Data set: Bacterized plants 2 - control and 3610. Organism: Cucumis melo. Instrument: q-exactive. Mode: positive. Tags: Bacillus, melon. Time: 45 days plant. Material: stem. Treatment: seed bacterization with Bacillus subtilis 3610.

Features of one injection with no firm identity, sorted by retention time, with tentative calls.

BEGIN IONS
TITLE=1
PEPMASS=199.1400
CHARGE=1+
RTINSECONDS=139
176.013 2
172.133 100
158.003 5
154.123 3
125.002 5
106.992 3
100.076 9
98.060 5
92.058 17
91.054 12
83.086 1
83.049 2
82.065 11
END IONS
No annotation.

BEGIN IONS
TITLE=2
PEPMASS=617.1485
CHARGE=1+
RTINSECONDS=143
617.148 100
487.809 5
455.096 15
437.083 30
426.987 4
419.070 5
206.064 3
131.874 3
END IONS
Neutral losses: C6H10O5 to 455.096, C6H12O6 to 437.083. [M+Na]+ of C27H30O15; a weak lead is Saponarin, O=c1cc(-c2ccc(O)cc2)oc2cc(OC3OC(CO)C(O)C(O)C3O)c(C3OC(CO)C(O)C(O)C3O)c(O)c12 or something close to it. A better scan would help confirm this. (p = 0.60).
Possible structures for C27H30O15 [M+Na]+ (probability): Saponarin, O=c1cc(-c2ccc(O)cc2)oc2cc(OC3OC(CO)C(O)C(O)C3O)c(C3OC(CO)C(O)C(O)C3O)c(O)c12 0.21; Vitexin 2''-O-glucoside, O=c1cc(-c2ccc(O)cc2)oc2c(C3OC(CO)C(O)C(O)C3OC3OC(CO)C(O)C(O)C3O)c(O)cc(O)c12 0.20; Meloside A, O=c1cc(-c2ccc(O)cc2)oc2cc(O)c(C3OC(CO)C(O)C(O)C3OC3OC(CO)C(O)C(O)C3O)c(O)c12 0.15; Vitexin 7-glucoside, O=c1cc(-c2ccc(O)cc2)oc2c(C3OC(CO)C(O)C(O)C3O)c(OC3OC(CO)C(O)C(O)C3O)cc(O)c12 0.03; 4'-O-Glucosylvitexin, O=c1cc(-c2ccc(OC3OC(CO)C(O)C(O)C3O)cc2)oc2c(C3OC(CO)C(O)C(O)C3O)c(O)cc(O)c12 0.03; something else 0.38

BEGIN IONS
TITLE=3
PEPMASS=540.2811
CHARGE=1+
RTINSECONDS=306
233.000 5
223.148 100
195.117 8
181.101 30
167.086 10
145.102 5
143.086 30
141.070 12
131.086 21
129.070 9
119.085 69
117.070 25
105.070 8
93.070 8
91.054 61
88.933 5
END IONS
Fragments: 223.148 C17H19+, 181.101 C14H13+, 143.086 C11H11+, 119.085 C9H11+, 117.070 C9H9+, 91.054 C7H7+. Ion C27H42NO10+, likely [M+NH4]+ of C27H38O10; structure open. (p = 0.85)

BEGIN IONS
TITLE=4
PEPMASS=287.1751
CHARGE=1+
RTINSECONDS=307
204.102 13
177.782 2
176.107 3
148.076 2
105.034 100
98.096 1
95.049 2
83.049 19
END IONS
Peaks explained: 204.102 C12H14NO2+, 105.034 C7H5O+, 83.049 C5H7O+. Ion formula probably C17H23N2O2+. (p = 0.60)

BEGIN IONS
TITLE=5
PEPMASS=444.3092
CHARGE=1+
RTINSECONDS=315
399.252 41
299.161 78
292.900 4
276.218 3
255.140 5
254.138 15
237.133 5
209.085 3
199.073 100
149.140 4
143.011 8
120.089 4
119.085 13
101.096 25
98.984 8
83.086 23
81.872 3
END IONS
Neutral losses: C2H7N to 399.252. Ion C20H47NO7P+, likely [M+NH4]+ of C20H43O7P; structure open. (p = 0.82).
Possible structures for C20H43O7P [M+NH4]+ (probability): CCCCCCOCCOP(=O)(OCCOCCCC)OCCOCCCC (in silico) 0.10; something else 0.90

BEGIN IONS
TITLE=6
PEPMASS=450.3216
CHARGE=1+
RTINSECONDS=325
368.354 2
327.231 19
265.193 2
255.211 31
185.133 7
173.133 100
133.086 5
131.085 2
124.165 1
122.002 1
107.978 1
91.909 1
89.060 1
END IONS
[M+NH4]+ of C26H40O5, probably CC(C)c1ccc2c(c1)CCC1C(C)(C(=O)OCCOCCOCCO)CCCC21C. Likely class: Prenol lipids. (p = 0.75).
Possible structures for C26H40O5 [M+NH4]+ (probability): CC(C)c1ccc2c(c1)CCC1C(C)(C(=O)OCCOCCOCCO)CCCC21C 0.75; something else 0.25

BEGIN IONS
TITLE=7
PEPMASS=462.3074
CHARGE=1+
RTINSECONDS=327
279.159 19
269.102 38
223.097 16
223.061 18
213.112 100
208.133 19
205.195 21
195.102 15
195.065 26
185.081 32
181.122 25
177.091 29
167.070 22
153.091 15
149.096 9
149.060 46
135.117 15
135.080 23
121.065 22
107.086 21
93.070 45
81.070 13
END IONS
Formula candidates: C23H44NO8+ (90% of fragment height). If C23H44NO8+: fragment formulas: 213.112 C11H17O4+, 195.065 C10H11O4+, 185.081 C9H13O4+, 177.091 C11H13O2+, 149.060 C9H9O2+, 93.070 C7H9+.

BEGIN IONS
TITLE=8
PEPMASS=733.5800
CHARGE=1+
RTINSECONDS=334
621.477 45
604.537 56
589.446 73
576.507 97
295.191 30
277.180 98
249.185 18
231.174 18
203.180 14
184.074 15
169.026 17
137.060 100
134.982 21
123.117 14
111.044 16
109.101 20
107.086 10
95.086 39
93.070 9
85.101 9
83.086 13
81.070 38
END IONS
Neutral losses: C5H7NO3 to 604.537. Small ions: 123.117 C9H15+, 111.044 C6H7O2+, 109.101 C8H13+, 107.086 C8H11+, 95.086 C7H11+, 85.101 C6H13+, 83.086 C6H11+, 81.070 C6H9+.

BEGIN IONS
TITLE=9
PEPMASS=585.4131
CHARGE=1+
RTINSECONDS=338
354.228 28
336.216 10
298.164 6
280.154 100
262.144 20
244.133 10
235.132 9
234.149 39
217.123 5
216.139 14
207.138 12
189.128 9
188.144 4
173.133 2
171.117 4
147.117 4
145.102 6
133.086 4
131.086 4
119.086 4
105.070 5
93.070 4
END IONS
Small ions: 145.102 C11H13+. Formula candidates: C31H57N2O8+ (96% of fragment height).

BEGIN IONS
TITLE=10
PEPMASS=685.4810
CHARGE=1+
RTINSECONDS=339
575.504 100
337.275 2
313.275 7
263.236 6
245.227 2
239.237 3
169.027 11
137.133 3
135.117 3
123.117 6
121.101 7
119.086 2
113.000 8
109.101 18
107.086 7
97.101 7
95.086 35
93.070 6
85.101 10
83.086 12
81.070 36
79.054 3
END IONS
Ion formula probably C38H70O8P+. Another ion of the same compound would help confirm this. (p = 0.78)

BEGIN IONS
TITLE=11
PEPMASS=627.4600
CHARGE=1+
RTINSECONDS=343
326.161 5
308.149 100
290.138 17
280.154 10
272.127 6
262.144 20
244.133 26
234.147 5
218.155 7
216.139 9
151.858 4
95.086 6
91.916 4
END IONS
Small ions: 95.086 C7H11+. Formula candidates: C34H63N2O8+ (91% of fragment height).

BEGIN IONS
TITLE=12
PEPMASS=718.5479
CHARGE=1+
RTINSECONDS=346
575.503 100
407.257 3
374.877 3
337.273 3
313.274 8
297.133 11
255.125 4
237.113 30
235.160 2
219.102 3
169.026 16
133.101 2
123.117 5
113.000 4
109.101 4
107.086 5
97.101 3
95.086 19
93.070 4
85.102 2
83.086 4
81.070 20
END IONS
Small ions: 107.086 C8H11+, 95.086 C7H11+, 81.070 C6H9+.

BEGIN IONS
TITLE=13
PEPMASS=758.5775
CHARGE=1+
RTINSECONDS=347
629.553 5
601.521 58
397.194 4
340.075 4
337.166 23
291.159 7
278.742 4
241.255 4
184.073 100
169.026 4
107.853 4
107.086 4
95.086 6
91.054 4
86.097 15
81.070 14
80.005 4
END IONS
Small ions: 95.086 C7H11+, 86.097 C5H12N+, 81.070 C6H9+.

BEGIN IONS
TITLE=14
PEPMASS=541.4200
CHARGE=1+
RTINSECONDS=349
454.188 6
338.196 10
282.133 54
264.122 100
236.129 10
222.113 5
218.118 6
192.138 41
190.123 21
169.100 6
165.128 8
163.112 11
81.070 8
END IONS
Small ions: 163.112 C11H15O+, 81.070 C6H9+.

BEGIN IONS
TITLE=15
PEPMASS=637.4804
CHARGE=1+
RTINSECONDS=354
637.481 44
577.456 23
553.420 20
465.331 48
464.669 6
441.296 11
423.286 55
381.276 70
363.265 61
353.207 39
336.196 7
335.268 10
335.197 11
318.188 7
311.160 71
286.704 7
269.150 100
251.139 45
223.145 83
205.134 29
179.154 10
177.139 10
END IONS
Formula candidates: C36H65N2O7+ (95% of fragment height).

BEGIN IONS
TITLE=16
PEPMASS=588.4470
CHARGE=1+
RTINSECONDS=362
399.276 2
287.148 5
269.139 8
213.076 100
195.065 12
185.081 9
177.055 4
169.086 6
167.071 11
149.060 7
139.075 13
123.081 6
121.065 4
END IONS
Fragments: 213.076 C10H13O5+, 195.065 C10H11O4+, 139.075 C8H11O2+. Ion C32H62NO8+, likely [M+NH4]+ of C32H58O8; structure open. Likely class: Carboxylic acids and derivatives. (p = 0.88).
Possible structures for C32H58O8 [M+NH4]+ (probability): tris(2-ethylhexyl) 2-acetyloxypropane-1,2,3-tricarboxylate, CCCCC(CC)COC(=O)CC(CC(=O)OCC(CC)CCCC)(OC(C)=O)C(=O)OCC(CC)CCCC 0.27; something else 0.73

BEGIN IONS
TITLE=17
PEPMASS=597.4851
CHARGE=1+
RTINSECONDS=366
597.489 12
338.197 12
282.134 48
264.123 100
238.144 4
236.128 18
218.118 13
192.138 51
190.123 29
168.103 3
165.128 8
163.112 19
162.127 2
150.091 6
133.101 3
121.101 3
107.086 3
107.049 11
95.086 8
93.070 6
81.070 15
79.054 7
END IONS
Formula candidates: C34H65N2O6+ (95% of fragment height). If C34H65N2O6+: peaks explained: 264.123 C14H18NO4+, 192.138 C12H18NO+.

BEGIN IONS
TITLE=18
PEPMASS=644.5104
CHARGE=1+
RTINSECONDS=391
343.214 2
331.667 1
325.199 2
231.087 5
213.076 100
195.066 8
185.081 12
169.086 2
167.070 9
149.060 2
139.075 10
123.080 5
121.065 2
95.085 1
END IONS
Ion C36H70NO8+, likely [M+NH4]+ of C36H66O8; structure open. (p = 0.77)

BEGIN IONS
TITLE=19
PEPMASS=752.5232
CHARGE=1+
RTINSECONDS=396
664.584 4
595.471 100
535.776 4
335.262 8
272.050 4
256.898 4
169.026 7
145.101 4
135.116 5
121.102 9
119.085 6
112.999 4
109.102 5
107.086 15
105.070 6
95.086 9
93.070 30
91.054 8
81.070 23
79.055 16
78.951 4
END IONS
[M+NH4]+ of C42H71O8P; a weak lead is CCC=CCC=CCC=CCC=CCCCCC(=O)OC(COC(=O)CCCCCCCC=CCC=CCCCCCC)COP(=O)(O)OCC or something close to it. (p = 0.52)

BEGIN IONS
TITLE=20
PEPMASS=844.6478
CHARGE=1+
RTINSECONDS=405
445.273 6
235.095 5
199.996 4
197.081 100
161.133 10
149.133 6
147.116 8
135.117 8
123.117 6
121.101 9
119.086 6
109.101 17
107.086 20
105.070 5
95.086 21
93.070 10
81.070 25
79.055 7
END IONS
Small ions: 161.133 C12H17+, 147.116 C11H15+, 121.101 C9H13+, 109.101 C8H13+, 107.086 C8H11+, 95.086 C7H11+, 93.070 C7H9+, 81.070 C6H9+.

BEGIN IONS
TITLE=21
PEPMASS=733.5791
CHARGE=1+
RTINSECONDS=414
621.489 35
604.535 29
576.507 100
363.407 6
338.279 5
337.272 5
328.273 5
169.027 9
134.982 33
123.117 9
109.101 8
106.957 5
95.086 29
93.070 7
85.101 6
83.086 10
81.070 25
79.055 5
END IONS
Neutral losses: C5H7NO3 to 604.535. Small ions: 123.117 C9H15+, 109.101 C8H13+, 95.086 C7H11+, 93.070 C7H9+, 85.101 C6H13+, 83.086 C6H11+, 81.070 C6H9+, 79.055 C6H7+.

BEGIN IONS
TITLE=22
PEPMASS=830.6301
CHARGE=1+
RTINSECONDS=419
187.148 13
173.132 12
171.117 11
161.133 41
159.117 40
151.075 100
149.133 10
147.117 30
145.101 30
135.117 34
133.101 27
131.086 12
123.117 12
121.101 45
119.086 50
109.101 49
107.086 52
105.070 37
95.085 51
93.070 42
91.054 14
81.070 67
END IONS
Small ions: 161.133 C12H17+, 121.101 C9H13+, 119.086 C9H11+, 109.101 C8H13+, 107.086 C8H11+, 95.085 C7H11+, 93.070 C7H9+, 81.070 C6H9+.
